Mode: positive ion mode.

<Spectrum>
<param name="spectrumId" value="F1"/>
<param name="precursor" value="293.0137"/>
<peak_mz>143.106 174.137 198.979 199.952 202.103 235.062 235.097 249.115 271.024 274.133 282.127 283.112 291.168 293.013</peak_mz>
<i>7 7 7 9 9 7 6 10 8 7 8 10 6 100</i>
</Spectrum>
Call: Composition C9H10N4NaO2S2+; not identified further. This ion alone may not settle the call. Observed at 2.6 min.

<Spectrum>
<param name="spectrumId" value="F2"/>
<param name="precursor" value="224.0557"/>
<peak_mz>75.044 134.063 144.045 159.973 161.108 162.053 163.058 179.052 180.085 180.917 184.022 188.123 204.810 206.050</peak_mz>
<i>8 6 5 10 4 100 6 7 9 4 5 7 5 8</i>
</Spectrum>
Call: Composition C10H10NO5+; not identified further. This scan alone may not settle the call. Observed at 0.6 min.

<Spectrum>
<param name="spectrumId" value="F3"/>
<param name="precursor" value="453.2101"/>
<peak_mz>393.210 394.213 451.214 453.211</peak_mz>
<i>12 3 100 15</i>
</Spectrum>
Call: Composition C18H38KO10+; not identified further. This ion alone may not settle the call. Much of the strong signal is not assigned to this ion. Observed at 2.6 min.

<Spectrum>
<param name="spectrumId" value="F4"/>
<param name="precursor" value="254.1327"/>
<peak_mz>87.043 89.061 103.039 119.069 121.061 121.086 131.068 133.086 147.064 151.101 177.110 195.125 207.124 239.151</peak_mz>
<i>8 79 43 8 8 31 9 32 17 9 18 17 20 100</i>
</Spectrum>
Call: Probably not a sample metabolite as such: magnesium adduct ion, MgC8H21N3O3Na+. Confidence 0.52. Observed at 1.9 min.

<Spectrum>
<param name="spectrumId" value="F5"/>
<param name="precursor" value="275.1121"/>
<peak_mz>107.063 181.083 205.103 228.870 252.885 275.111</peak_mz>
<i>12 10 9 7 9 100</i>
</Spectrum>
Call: Best ion formula, uncertain: C10H20NaO7+. This ion alone may not settle the call. Observed at 1.7 min.

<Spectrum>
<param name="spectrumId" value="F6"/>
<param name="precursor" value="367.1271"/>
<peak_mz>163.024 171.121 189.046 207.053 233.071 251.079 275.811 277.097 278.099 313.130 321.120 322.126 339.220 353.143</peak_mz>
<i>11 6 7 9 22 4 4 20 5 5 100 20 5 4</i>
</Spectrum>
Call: Best ion formula, uncertain: C20H19N2O5+. This scan alone may not settle the call. Observed at 2.2 min.

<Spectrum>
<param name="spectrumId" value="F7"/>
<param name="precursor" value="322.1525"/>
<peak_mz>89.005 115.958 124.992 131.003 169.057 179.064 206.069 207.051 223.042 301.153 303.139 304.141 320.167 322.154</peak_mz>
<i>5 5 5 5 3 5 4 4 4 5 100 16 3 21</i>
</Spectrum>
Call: Best ion formula, uncertain: C19H20N3O2+. This scan alone may not settle the call. Observed at 2.0 min.

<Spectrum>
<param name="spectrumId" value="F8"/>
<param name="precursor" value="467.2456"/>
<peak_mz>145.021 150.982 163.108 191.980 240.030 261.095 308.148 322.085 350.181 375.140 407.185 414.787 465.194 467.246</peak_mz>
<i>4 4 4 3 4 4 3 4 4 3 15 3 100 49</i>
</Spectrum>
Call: Best ion formula, uncertain: C19H40NaO11+. This ion alone may not settle the call. Much of the strong signal is not assigned to this ion. Observed at 2.7 min.

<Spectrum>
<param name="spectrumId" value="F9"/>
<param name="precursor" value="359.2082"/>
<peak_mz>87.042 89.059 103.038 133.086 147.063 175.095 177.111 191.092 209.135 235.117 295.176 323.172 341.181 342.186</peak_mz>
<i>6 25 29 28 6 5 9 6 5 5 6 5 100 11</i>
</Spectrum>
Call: Probably not a sample metabolite as such: magnesium adduct ion, MgC17H35O4S+. Confidence 0.81. Observed at 2.4 min.

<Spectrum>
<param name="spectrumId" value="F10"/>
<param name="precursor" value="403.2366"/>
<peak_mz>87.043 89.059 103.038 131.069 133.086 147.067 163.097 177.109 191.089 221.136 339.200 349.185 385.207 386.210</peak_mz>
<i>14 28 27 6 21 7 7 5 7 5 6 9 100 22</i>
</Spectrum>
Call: Probably not a sample metabolite as such: magnesium adduct ion, MgC14H36N4O6Na+. Confidence 0.73. Observed at 2.5 min.

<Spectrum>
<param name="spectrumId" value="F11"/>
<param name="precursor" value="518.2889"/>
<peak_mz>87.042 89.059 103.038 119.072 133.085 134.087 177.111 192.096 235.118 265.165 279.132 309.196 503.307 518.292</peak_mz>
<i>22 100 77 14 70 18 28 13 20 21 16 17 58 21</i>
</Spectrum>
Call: Fragments with one fitting formula: 103.038 C4H7O3+, 89.059 C4H9O2+. Commonly read as 89.059 (polyethylene glycol unit), though other structures fit. Observed at 2.9 min.

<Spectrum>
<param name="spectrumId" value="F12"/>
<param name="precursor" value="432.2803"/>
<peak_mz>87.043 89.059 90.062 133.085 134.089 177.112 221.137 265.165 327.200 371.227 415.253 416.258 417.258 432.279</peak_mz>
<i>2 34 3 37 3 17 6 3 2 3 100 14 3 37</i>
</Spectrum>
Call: [M+NH4]+ of C18H38O10, probably Nonaethylene glycol, OCCOCCOCCOCCOCCOCCOCCOCCOCCO. Likely class: Organooxygen compounds. Confidence 0.87. Observed at 2.6 min.
Candidates for C18H38O10 [M+NH4]+, with the chance of each: Nonaethylene glycol, OCCOCCOCCOCCOCCOCCOCCOCCOCCO, p=87% | other, p=13%
Annotated peaks: 432.279 = C18H42NO10+ precursor | 415.253 = C18H39O10+ (NH3 lost) | 221.137 = C10H21O5+ | 177.112 = C8H17O4+ | 133.085 = C6H13O3+ | 89.059 = C4H9O2+

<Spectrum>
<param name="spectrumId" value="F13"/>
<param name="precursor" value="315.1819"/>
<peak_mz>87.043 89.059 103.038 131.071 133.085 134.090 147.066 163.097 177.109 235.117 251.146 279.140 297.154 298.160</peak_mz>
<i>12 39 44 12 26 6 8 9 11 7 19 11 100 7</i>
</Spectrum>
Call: Probably not a sample metabolite as such: magnesium adduct ion, MgC15H31O3S+. Confidence 0.50. Observed at 2.2 min.

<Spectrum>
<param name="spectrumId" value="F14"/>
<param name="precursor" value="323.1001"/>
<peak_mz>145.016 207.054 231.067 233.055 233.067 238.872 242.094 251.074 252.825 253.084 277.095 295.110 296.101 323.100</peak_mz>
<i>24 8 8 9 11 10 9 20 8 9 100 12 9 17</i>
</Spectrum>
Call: Best ion formula, uncertain: C18H15N2O4+. This scan alone may not settle the call. Observed at 1.9 min.

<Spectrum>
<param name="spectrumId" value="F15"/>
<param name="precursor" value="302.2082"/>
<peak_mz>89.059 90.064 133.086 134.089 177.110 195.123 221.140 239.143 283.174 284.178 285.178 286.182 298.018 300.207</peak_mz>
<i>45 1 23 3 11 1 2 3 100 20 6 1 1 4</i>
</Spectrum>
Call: Probably not a sample metabolite as such: magnesium adduct ion, MgC16H31O2Na+. Confidence 0.53. Observed at 2.2 min.

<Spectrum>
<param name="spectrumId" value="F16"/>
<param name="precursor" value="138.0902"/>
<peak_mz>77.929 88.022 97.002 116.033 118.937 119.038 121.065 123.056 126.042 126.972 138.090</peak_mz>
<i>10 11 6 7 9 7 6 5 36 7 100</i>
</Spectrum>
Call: Fragments with one fitting formula: 121.065 C8H9O+. Observed at 0.9 min.

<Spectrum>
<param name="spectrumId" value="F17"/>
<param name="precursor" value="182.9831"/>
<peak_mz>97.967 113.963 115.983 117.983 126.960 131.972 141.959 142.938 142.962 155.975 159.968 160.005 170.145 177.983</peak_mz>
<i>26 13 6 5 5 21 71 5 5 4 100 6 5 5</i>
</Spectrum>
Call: Likely inorganic or metal-containing ion. Confidence 0.80. Observed at 0.8 min.

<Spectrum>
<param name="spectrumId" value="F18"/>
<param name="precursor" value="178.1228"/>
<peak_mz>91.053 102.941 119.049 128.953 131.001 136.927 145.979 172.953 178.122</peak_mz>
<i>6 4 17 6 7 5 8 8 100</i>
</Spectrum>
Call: Composition C11H16NO+; not identified further. Observed at 2.0 min.

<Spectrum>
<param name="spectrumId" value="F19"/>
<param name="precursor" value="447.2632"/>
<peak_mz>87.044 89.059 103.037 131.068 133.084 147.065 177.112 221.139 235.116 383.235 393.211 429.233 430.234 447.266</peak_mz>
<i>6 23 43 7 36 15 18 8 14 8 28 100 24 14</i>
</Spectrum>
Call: Fragments with one fitting formula: 89.059 C4H9O2+, 87.044 C4H7O2+. Commonly read as 89.059 (polyethylene glycol unit), though other structures fit. Observed at 2.7 min.

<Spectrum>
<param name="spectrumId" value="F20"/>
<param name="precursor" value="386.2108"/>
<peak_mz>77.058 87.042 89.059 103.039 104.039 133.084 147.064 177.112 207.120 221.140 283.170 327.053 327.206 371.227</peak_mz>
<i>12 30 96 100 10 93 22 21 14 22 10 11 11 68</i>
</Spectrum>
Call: Probably not a sample metabolite as such: magnesium adduct ion, MgC13H34N2O9+. Confidence 0.74. Observed at 2.6 min.

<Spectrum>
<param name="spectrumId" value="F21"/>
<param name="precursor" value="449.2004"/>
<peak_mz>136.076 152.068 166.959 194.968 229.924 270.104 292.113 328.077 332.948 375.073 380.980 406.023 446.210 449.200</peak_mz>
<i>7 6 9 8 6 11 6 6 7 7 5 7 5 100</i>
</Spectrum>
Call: Best ion formula, uncertain: C19H30N4NaO7+. This ion alone may not settle the call. Observed at 2.1 min.

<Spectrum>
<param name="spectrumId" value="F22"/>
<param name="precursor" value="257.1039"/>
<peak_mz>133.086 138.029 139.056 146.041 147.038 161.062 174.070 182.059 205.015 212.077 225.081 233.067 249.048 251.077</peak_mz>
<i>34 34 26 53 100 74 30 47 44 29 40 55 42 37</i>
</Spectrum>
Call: Fragments with one fitting formula: 138.029 C5H4N3O2+, 133.086 C6H13O3+. Commonly read as 133.086 (polyethylene glycol unit), though other structures fit. Observed at 2.7 min.

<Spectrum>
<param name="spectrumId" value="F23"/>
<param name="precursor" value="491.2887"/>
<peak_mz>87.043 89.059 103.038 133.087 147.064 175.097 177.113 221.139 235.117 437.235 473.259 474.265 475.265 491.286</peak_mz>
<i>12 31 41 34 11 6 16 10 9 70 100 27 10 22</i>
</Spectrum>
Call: Best ion formula, uncertain: C28H44O5P+. The call may need more than this one scan. Observed at 2.8 min.

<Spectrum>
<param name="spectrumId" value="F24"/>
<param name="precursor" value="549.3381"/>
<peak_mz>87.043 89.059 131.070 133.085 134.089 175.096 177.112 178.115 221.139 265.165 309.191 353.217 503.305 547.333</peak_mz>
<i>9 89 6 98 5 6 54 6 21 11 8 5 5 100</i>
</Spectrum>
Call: Fragments with one fitting formula: 89.059 C4H9O2+, 87.043 C4H7O2+. Commonly read as 89.059 (polyethylene glycol unit), though other structures fit. Observed at 2.9 min.

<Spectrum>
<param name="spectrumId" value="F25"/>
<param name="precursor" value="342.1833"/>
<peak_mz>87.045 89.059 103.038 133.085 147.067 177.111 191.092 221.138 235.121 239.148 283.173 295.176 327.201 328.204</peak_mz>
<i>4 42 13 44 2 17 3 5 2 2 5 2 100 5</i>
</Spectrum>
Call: Probably not a sample metabolite as such: magnesium adduct ion, MgC18H28N3S+. Confidence 0.64. Observed at 2.4 min.

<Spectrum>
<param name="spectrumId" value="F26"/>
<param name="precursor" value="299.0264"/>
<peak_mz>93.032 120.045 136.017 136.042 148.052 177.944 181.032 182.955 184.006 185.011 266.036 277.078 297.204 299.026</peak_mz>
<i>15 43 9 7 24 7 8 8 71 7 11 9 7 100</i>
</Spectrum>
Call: Likely formula C10H10N4O3S2 ([M+H]+, ion C10H11N4O3S2+). Likely class: Benzene and substituted derivatives. Confidence 0.84. Observed at 2.7 min.
Candidates for C10H10N4O3S2 [M+H]+, with the chance of each: Cc1nnc(NS(=O)(=O)c2ccc(NC=O)cc2)s1 (in silico), p=18% | 4-[(5-methyl-1,3,4-thiadiazol-2-yl)sulfamoyl]benzamide, Cc1nnc(NS(=O)(=O)c2ccc(C(N)=O)cc2)s1, p=4% | other, p=78%
Annotated peaks: 299.026 = C10H11N4O3S2+ precursor | 184.006 = C7H6NO3S+ | 120.045 = C7H6NO+ | 93.032 = C4H3N3+•

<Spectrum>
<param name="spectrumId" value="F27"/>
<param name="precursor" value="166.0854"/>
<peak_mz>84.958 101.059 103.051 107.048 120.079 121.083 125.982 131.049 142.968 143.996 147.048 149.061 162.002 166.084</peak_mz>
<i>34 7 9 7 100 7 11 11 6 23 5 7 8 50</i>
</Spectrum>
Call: Composition C9H12NO2+; not identified further. This scan alone may not settle the call. Observed at 0.7 min.

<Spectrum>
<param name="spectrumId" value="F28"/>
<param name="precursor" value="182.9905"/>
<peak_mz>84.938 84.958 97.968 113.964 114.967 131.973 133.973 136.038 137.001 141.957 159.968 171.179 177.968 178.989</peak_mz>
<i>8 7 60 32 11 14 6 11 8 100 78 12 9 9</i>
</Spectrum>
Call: Likely inorganic or metal-containing ion. Confidence 0.80. Observed at 1.1 min.

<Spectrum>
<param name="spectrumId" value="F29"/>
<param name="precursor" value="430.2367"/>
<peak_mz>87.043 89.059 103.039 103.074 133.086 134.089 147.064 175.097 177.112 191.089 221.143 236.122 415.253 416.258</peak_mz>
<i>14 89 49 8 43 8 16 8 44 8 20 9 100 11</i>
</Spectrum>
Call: Fragments with one fitting formula: 133.086 C6H13O3+, 103.039 C4H7O3+, 89.059 C4H9O2+. Commonly read as 133.086 (polyethylene glycol unit), 89.059 (polyethylene glycol unit), though other structures fit. Observed at 2.7 min.

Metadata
Organism: Homo sapiens
MS platform: maXis
Study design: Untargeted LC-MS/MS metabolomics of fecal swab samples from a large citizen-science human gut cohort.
Clinical group: unhealthy (not otherwise specified)
Extract: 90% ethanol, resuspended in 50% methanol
Material: feces
Study: AmericanGut3K dataset
